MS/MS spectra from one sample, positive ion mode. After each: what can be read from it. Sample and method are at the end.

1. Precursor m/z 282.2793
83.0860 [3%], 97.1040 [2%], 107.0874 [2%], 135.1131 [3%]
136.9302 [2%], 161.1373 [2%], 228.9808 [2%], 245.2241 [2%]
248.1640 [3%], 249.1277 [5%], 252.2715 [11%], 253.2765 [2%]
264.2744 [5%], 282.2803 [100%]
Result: Ion formula C18H36NO+; adduct and structure open. RT 418 s.

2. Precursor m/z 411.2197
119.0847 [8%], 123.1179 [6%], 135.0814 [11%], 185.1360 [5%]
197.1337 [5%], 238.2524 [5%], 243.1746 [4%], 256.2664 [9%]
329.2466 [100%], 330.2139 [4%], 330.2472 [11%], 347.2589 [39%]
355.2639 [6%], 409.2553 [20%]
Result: Ion formula probably C22H35O5S+. RT 418 s.
Peaks:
- 119.0847: C9H11+
- 123.1179: C9H15+
- 135.0814: C9H11O+
- 185.1360: C11H21S+
- 197.1337: C15H17+
- 243.1746: C17H23O+
- 329.2466: C22H33O2+ (H2O3S lost)
- 347.2589: C22H35O3+ (O2S lost)

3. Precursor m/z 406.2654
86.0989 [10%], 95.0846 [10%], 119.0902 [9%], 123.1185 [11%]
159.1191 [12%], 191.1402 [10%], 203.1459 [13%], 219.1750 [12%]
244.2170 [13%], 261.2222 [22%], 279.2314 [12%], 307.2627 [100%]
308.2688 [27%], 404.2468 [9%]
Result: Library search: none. Formula: undetermined. RT 418 s.

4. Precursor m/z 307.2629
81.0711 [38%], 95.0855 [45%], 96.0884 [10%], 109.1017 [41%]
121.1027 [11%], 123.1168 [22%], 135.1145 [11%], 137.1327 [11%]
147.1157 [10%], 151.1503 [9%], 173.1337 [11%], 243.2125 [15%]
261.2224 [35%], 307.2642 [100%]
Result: Ion formula C20H35O2+; adduct and structure open. This scan alone may not settle the call. RT 419 s.

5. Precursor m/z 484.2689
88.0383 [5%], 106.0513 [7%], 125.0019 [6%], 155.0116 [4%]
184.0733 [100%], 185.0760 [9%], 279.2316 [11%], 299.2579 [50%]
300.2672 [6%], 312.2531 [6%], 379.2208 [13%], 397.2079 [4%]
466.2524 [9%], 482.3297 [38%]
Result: Tentatively the lipid LPS 15:0 (C21H42NO9P, [M+H]+). RT 420 s.
Peaks:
- 184.0733: C5H15NO4P+
- 279.2316: C18H31O2+
- 299.2579: C18H35O3+
- 312.2531: C18H34NO3+

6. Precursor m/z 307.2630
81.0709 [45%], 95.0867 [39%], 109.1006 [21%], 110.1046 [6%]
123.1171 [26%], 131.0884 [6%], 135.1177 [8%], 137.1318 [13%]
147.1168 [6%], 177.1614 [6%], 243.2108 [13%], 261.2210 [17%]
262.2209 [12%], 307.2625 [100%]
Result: Tentatively the lipid FA 18:3 ethyl ester (C20H34O2, [M+H]+). This scan alone may not settle the call. RT 420 s.
Peaks:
- 81.0709: C6H9+
- 109.1006: C8H13+
- 123.1171: C9H15+
- 135.1177: C10H15+
- 137.1318: C10H17+
- 147.1168: C11H15+
- 243.2108: C18H27+ (C2H8O2 lost)
- 261.2210: C18H29O+ (C2H6O lost)
- 307.2625: C20H35O2+ (precursor)

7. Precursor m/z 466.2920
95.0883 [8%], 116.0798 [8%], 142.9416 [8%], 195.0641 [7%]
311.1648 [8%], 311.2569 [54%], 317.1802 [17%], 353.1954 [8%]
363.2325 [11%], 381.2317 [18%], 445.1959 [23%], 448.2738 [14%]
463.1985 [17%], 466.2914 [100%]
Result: Ion formula probably C22H45NO7P+. This scan alone may not settle the call. RT 422 s.

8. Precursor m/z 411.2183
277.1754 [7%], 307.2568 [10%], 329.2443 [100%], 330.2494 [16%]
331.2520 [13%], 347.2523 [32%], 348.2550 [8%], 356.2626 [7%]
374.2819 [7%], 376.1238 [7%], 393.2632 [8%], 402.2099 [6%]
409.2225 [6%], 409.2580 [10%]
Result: Likely formula C20H36O5S ([M+Na]+, ion C20H36NaO5S+). This scan alone may not settle the call. RT 422 s.
Peaks:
- 329.2443: C20H34NaO2+ (H2O3S lost)

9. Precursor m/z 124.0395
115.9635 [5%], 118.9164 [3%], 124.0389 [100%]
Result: Ion formula C6H6NO2+; adduct and structure open. This scan alone may not settle the call. RT 423 s.

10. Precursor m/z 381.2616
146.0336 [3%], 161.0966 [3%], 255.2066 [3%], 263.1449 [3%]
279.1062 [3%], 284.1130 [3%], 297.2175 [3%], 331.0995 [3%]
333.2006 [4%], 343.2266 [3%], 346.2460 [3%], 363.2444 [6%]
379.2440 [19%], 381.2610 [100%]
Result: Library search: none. Formula: undetermined. RT 423 s.

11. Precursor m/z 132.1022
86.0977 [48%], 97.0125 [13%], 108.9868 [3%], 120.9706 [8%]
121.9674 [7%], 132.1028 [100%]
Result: Ion formula C6H14NO2+; adduct and structure open. RT 424 s.

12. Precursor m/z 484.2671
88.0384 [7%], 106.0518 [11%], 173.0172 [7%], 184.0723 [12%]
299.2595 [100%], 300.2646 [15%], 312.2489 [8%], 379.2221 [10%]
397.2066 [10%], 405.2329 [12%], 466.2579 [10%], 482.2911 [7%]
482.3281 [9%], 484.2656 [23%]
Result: Ion formula probably C21H43NO9P+. Class: Glycerophospholipids. RT 425 s.
Peaks:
- 184.0723: C9H12O4+•
- 299.2595: C18H35O3+
- 466.2579: C21H41NO8P+ (H2O lost)
- 484.2656: C21H43NO9P+ (precursor)

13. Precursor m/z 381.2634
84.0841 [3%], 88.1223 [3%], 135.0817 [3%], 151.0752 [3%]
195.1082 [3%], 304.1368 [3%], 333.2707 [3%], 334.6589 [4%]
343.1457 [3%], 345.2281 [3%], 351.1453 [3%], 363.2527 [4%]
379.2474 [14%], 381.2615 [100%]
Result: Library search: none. Candidate ion formulas, none certain: C22H37O5+ (score 0.26, explains 21%). Mass differences fit H2O to 363.2527. RT 426 s.

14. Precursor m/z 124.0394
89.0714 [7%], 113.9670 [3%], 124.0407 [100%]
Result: Ion formula probably C6H6NO2+. This scan alone may not settle the call. RT 427 s.

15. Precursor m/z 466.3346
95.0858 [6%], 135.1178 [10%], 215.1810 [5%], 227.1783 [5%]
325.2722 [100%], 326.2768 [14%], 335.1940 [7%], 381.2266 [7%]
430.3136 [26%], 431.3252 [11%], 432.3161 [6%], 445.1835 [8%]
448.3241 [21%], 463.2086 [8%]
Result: Ion formula C27H48NO3S+; adduct and structure open. This scan alone may not settle the call. RT 428 s.

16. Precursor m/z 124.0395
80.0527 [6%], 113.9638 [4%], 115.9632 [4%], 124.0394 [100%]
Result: Ion formula probably C6H6NO2+. RT 428 s.

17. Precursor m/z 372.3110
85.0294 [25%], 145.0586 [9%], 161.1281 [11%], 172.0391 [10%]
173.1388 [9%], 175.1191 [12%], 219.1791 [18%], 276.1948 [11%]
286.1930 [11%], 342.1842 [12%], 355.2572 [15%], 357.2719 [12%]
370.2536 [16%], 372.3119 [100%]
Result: Ion formula probably C21H42NO4+. RT 428 s.

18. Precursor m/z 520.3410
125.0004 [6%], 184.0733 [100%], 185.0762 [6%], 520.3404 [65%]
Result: Probably LPC 18:2, C26H50NO7P, as [M+H]+. RT 429 s.
Peaks:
- 125.0004: C2H6O4P+
- 184.0733: C5H15NO4P+
- 520.3404: C26H51NO7P+ (precursor)

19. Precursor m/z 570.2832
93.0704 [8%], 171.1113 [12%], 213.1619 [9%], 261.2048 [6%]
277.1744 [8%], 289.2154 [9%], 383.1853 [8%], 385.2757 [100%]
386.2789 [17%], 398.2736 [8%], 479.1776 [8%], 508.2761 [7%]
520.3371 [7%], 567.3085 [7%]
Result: Ion formula probably C28H45NO9P+. RT 429 s.
Peaks:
- 93.0704: C7H9+
- 289.2154: C19H29O2+
- 385.2757: C25H37O3+

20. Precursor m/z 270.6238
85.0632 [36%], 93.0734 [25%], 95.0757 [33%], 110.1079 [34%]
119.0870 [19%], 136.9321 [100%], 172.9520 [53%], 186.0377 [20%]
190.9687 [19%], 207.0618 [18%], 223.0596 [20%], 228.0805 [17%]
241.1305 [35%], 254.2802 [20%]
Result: Reads as inorganic or metal-containing ion. This scan alone may not settle the call. RT 430 s.

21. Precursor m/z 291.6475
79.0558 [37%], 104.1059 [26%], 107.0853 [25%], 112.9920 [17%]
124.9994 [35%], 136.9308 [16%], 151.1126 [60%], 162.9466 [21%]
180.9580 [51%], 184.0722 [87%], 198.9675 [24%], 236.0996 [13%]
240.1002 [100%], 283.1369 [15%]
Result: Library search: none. Formula: undetermined. RT 432 s.

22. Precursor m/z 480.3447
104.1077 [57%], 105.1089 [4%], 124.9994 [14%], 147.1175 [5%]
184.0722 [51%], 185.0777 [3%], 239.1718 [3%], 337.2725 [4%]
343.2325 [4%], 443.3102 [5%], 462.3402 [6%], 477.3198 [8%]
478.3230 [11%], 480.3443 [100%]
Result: Ion formula C24H51NO6P+; adduct and structure open. This scan alone may not settle the call. RT 433 s.

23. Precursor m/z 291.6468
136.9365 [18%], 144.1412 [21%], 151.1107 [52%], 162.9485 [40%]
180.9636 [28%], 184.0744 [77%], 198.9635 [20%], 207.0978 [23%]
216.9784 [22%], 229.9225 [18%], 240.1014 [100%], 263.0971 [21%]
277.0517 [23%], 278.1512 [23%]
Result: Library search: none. Formula: undetermined. RT 433 s.

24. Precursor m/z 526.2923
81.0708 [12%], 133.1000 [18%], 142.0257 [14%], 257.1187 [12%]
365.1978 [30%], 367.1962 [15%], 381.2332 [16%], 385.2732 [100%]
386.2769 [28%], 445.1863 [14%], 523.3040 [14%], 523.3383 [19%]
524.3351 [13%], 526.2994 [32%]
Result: Ion formula probably C27H45NO7P+. RT 434 s.

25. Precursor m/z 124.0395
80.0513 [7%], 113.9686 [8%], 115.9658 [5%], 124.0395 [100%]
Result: Ion formula probably C6H6NO2+. RT 435 s.

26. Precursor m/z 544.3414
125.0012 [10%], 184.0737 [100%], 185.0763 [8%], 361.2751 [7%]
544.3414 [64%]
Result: Tentatively the lipid LPC 20:4 (C28H50NO7P, [M+H]+). RT 435 s.
Peaks:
- 184.0737: C5H15NO4P+
- 361.2751: C23H37O3+
- 544.3414: C28H51NO7P+ (precursor)

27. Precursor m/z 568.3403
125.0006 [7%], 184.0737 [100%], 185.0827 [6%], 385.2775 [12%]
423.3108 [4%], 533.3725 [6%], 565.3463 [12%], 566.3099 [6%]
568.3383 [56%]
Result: Probably LPC 22:6, C30H50NO7P, as [M+H]+. RT 436 s.
Peaks:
- 125.0006: C2H6O4P+
- 184.0737: C5H15NO4P+
- 385.2775: C28H35N+•
- 568.3383: C30H51NO7P+ (precursor)

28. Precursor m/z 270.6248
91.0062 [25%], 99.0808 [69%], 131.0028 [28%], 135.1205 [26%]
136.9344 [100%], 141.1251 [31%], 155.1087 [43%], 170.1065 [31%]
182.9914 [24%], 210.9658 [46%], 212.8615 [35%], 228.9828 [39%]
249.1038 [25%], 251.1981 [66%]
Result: Reads as inorganic or metal-containing ion. This scan alone may not settle the call. RT 437 s.

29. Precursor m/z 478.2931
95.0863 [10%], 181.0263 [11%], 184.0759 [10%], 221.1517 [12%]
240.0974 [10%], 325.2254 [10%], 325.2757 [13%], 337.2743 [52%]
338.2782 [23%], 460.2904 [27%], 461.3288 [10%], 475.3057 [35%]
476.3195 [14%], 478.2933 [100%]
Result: Ion formula probably C23H45NO7P+. RT 438 s.

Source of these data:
Source: Mus musculus
Instrument: maXis
Preparation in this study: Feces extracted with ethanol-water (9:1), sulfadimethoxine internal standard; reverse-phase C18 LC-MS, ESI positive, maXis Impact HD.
Time: 11 months
Method: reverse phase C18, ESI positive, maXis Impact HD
Material: feces
Genotype: wild type
Health: NASH, obesity, HCC
Treatment: high-fat diet
Antibiotics: none
Extract: ethanol-water (9:1)
Strain: C57Bl/6
Project: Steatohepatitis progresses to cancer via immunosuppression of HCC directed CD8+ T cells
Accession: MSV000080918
